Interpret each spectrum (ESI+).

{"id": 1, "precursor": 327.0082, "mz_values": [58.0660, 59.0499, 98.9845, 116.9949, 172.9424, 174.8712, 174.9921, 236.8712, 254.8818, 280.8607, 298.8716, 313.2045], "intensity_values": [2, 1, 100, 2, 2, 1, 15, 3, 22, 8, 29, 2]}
Best ion formula, uncertain: C9H19Cl3O4P+. Class: Organic phosphoric acids and derivatives. Observed at 2121 s.
Possible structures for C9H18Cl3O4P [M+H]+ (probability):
Tris(1-chloro-2-propyl)phosphate, CC(CCl)OP(=O)(OC(C)CCl)OC(C)CCl 22%
none of these 78%

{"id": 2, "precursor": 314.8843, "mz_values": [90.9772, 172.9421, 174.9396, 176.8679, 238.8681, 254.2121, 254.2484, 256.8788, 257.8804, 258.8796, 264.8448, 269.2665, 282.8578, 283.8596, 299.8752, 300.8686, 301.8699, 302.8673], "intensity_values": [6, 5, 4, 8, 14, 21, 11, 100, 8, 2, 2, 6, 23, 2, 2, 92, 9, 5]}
Reads as inorganic or metal-containing ion. Observed at 2137 s.

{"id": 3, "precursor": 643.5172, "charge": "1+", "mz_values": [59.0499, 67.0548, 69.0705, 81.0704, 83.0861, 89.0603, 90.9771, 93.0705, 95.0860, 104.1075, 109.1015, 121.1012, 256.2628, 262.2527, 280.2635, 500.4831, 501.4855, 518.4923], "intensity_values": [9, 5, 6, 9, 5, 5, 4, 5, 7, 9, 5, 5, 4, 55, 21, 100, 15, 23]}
[M+H]+ of C36H71N2O5P; a weak lead is CCCCCCCCCC=CCCC=CC(O)C(COP(=O)(O)CCN)NC(=O)CCCCCCCCCCCCCCC or something close to it. Class: Sphingolipids. Observed at 2137 s.
Assigned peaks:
500.4831 = C34H62NO+ loss of C2H10NO4P
280.2635 = C18H34NO+
121.1012 = C9H13+
109.1015 = C8H13+
104.1075 = C5H14NO+
95.0860 = C7H11+
93.0705 = C7H9+
83.0861 = C6H11+
81.0704 = C6H9+
69.0705 = C5H9+
67.0548 = C5H7+
59.0499 = C3H7O+
Possible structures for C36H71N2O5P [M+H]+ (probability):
CCCCCCCCCC=CCCC=CC(O)C(COP(=O)(O)CCN)NC(=O)CCCCCCCCCCCCCCC 38%
none of these 62%

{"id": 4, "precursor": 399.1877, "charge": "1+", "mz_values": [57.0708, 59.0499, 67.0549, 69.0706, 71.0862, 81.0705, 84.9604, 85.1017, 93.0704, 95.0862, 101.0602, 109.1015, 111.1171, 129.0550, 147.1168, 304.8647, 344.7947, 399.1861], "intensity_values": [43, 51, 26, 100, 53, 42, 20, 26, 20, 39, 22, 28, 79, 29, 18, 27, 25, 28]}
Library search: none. No confident formula. Small ions: 147.1168 C11H15+, 129.0550 C6H9O3+, 111.1171 C8H15+, 109.1015 C8H13+, 101.0602 C5H9O2+, 95.0862 C7H11+, 93.0704 C7H9+, 85.1017 C6H13+, 81.0705 C6H9+, 71.0862 C5H11+, 69.0706 C5H9+, 67.0549 C5H7+. Observed at 2118 s.

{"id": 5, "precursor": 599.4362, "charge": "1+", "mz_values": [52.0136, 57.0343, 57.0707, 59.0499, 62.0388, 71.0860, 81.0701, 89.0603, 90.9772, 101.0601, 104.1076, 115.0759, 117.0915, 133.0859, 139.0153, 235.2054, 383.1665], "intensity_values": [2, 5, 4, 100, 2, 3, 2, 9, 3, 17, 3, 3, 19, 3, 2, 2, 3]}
[M+H]+ of C30H62O11; a weak lead is CC(O)COC(C)COC(C)COC(C)COC(C)COCC(C)OCC(C)OCC(C)OCC(C)OCC(C)O or something close to it. Class: Organooxygen compounds. Observed at 2117 s.
Assigned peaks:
117.0915 = C6H13O2+
101.0601 = C5H9O2+
89.0603 = C4H9O2+
59.0499 = C3H7O+
57.0343 = C3H5O+
Possible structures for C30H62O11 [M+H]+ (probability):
PPG (10), CC(O)COC(C)COC(C)COC(C)COC(C)COC(C)COC(C)COC(C)COC(C)COC(C)CO 30%
CC(O)COC(C)COC(C)COC(C)COC(C)COCC(C)OCC(C)OCC(C)OCC(C)OCC(C)O 13%
none of these 57%

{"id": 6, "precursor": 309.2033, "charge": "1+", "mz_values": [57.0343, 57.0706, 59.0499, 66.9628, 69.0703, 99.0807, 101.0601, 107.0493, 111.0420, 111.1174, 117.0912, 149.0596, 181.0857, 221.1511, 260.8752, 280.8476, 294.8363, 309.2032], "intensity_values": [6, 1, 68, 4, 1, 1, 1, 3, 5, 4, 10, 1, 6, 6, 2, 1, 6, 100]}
[M+Na]+ of C16H30O4; best candidate, uncertain: 2,2,4-Trimethyl-1,3-pentadienol diisobutyrate, CC(C)C(=O)OCC(C)(C)C(OC(=O)C(C)C)C(C)C. Observed at 2124 s.
Assigned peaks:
309.2032 = C16H30NaO4+ precursor
221.1511 = C12H22NaO2+ loss of C4H8O2
117.0912 = C6H13O2+ loss of C10H17NaO2
111.1174 = C8H15+ loss of C8H15NaO4
111.0420 = C4H8NaO2+ loss of C12H22O2
107.0493 = C7H7O+
59.0499 = C3H7O+
57.0343 = C3H5O+
Possible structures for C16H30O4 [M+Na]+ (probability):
2,2,4-Trimethyl-1,3-pentadienol diisobutyrate, CC(C)C(=O)OCC(C)(C)C(OC(=O)C(C)C)C(C)C 52%
none of these 48%

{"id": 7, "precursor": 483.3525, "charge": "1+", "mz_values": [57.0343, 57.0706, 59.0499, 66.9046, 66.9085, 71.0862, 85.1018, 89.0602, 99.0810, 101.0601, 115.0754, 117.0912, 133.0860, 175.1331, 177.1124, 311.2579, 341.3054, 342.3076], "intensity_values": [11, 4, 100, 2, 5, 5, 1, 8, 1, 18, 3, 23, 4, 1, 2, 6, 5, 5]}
[M+H]+ of C24H50O9; probably PPG (8), CC(O)COC(C)COC(C)COC(C)COC(C)COC(C)COC(C)COC(C)CO or a near isomer. Class: Organooxygen compounds. Observed at 2135 s.
Assigned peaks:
341.3054 = C21H41O3+ loss of C3H10O6
117.0912 = C6H13O2+
101.0601 = C5H9O2+
89.0602 = C4H9O2+
71.0862 = C5H11+
59.0499 = C3H7O+
57.0343 = C3H5O+
Possible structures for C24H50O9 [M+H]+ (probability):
PPG (8), CC(O)COC(C)COC(C)COC(C)COC(C)COC(C)COC(C)COC(C)CO 23%
CC(O)COC(C)COC(C)COC(C)COCC(C)OCC(C)OCC(C)OCC(C)O 13%
none of these 64%

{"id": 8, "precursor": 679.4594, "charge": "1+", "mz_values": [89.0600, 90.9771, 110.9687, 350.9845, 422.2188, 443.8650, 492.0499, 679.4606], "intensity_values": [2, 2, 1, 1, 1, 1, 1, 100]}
The ion is C33H68NaO12+. This ion alone may not settle the call. Observed at 2117 s.

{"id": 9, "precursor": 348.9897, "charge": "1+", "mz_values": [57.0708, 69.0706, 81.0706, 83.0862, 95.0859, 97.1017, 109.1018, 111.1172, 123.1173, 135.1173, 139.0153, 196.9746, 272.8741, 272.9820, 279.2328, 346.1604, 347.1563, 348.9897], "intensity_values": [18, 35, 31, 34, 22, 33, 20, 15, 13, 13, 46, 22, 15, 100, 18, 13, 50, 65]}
C9H18Cl3NaO4P+; most likely C9H18Cl3O4P as [M+Na]+. No structure assigned. Observed at 2124 s.
Assigned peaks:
348.9897 = C9H18Cl3NaO4P+ precursor
272.9820 = C6H13Cl2NaO4P+ loss of C3H5Cl
123.1173 = C9H15+
111.1172 = C8H15+
109.1018 = C8H13+
97.1017 = C7H13+
95.0859 = C7H11+
83.0862 = C6H11+
81.0706 = C6H9+
69.0706 = C5H9+
57.0708 = C4H9+
Possible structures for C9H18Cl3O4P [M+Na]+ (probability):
Tris(1-chloro-2-propyl)phosphate, CC(CCl)OP(=O)(OC(C)CCl)OC(C)CCl 10%
Tris(3-chloropropyl) phosphate, O=P(OCCCCl)(OCCCCl)OCCCCl 3%
none of these 87%

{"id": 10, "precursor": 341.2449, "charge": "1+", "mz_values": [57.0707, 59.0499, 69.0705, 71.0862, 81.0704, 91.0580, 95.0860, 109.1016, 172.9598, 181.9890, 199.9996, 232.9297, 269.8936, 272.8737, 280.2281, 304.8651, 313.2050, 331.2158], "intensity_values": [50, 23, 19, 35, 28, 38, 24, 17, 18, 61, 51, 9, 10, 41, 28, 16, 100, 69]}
Best ion formula, uncertain: C21H34NaO2+. This ion alone may not settle the call. Observed at 2132 s.

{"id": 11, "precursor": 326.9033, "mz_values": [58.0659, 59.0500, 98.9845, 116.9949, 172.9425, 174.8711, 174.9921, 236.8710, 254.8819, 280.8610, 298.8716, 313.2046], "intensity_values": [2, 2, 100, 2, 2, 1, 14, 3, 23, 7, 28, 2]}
Reads as inorganic or metal-containing ion. Observed at 2120 s.

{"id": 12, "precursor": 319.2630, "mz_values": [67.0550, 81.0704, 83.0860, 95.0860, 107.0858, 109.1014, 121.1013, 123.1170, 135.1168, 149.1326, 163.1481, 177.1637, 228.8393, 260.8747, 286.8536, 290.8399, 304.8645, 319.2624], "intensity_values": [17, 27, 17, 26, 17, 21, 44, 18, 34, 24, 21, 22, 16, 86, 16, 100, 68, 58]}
Best ion formula, uncertain: C21H35O2+. Observed at 2135 s.
Assigned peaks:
319.2624 = C21H35O2+ precursor
177.1637 = C13H21+ loss of C8H14O2
163.1481 = C12H19+ loss of C9H16O2
149.1326 = C11H17+ loss of C10H18O2
135.1168 = C10H15+ loss of C11H20O2
123.1170 = C9H15+ loss of C12H20O2
121.1013 = C9H13+ loss of C12H22O2
109.1014 = C8H13+
107.0858 = C8H11+
95.0860 = C7H11+
83.0860 = C6H11+
81.0704 = C6H9+
67.0550 = C5H7+

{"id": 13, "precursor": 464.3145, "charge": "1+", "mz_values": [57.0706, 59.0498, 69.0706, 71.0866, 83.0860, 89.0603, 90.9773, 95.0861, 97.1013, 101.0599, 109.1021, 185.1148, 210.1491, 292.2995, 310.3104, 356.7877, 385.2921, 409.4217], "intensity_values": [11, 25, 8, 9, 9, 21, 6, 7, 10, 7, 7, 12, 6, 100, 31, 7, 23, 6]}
Best ion formula, uncertain: C23H47NO6P+. Observed at 2125 s.

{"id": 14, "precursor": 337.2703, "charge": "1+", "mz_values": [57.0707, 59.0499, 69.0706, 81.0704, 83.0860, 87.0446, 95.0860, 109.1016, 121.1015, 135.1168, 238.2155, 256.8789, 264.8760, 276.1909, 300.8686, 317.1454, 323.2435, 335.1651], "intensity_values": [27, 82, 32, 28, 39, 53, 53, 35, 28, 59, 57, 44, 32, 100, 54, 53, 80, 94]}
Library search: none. No confident formula. Small ions: 135.1168 C10H15+, 121.1015 C9H13+, 109.1016 C8H13+, 95.0860 C7H11+, 87.0446 C4H7O2+, 83.0860 C6H11+, 81.0704 C6H9+, 69.0706 C5H9+. Observed at 2120 s.

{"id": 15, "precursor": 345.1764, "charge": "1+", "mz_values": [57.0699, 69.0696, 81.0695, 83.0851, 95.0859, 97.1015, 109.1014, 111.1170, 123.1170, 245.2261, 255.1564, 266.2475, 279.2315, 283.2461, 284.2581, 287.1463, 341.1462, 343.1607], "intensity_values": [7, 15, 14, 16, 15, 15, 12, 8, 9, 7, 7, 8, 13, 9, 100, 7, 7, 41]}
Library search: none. No confident formula. Small ions: 123.1170 C9H15+, 111.1170 C8H15+, 109.1014 C8H13+, 97.1015 C7H13+, 95.0859 C7H11+, 69.0696 C5H9+, 57.0699 C4H9+. Observed at 2137 s.

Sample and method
Organism: Vulcanidas insolatus
Mass spectrometer: Q Exactive
Preparation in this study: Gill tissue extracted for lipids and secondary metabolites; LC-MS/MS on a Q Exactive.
Material: gill tissue
Project: Bathymodiolus comp
MassIVE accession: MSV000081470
